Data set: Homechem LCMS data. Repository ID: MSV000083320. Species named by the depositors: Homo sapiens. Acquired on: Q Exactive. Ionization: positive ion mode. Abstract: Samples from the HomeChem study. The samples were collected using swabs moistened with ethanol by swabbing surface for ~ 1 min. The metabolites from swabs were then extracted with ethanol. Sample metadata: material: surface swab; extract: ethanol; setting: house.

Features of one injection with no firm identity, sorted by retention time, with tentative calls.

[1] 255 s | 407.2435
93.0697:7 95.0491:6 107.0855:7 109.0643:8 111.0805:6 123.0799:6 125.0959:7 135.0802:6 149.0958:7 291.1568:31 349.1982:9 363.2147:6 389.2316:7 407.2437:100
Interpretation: Mass differences fit H2O to 389.2316. Fragments with one fitting formula: 111.0805 C7H11O+, 107.0855 C8H11+, 95.0491 C6H7O+, 93.0697 C7H9+.

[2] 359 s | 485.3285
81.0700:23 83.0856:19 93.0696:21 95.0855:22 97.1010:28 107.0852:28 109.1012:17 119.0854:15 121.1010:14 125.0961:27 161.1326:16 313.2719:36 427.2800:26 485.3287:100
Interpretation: Formula candidates: C27H49O5S+ 0.62. The first would be C27H48O5S as [M+H]+. Assuming C27H49O5S+: fragments: 313.2719 C19H37O3+, 161.1326 C12H17+, 119.0854 C9H11+, 109.1012 C8H13+, 107.0852 C8H11+, 97.1010 C7H13+, 95.0855 C7H11+, 93.0696 C7H9+, 83.0856 C6H11+, 81.0700 C6H9+.

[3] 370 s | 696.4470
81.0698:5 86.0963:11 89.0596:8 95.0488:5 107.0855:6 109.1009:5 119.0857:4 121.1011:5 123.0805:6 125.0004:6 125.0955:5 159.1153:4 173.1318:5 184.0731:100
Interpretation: Fragments with one fitting formula: 109.1009 C8H13+, 107.0855 C8H11+, 89.0596 C4H9O2+, 86.0963 C5H12N+, 81.0698 C6H9+. Formula candidates: C41H62NO8+ 0.48.

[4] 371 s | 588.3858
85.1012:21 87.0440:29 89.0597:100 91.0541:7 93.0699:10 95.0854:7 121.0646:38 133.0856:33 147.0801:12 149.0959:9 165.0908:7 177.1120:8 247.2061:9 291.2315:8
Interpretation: Fragments with one fitting formula: 149.0959 C10H13O+, 121.0646 C8H9O+, 95.0854 C7H11+, 93.0699 C7H9+, 91.0541 C7H7+, 89.0597 C4H9O2+, 87.0440 C4H7O2+, 85.1012 C6H13+. Formula candidates: C34H54NO7+ 0.18.
